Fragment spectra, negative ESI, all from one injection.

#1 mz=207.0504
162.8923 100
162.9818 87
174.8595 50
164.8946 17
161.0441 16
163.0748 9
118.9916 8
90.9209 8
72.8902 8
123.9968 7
Likely inorganic or metal-containing ion. (p = 0.80) The spectrum may be mixed. RT 22.7 min. Collision energy 21.5.

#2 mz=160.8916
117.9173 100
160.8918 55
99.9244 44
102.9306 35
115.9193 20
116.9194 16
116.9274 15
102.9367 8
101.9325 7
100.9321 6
Likely inorganic or metal-containing ion. (p = 0.80) The spectrum may be mixed. RT 22.7 min. Collision energy 21.5.

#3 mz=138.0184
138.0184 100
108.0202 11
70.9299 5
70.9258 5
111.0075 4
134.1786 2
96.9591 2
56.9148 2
Likely inorganic or metal-containing ion. This scan alone may not settle the call. (p = 0.78). RT 22.7 min. Collision energy 21.5.

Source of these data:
Species: Solanum lycopersicum
Mass spectrometer: Thermo Q Exactive Plus Orbitrap
Preparation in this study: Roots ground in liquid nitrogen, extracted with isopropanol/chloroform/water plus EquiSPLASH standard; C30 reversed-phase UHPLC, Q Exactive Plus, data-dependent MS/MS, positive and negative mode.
Sample metadata: method: C30 reversed phase, negative mode; strain: Moneymaker; extract: isopropanol/chloroform/methanol lipid extraction; treatment: control (no waterlogging); material: roots
Data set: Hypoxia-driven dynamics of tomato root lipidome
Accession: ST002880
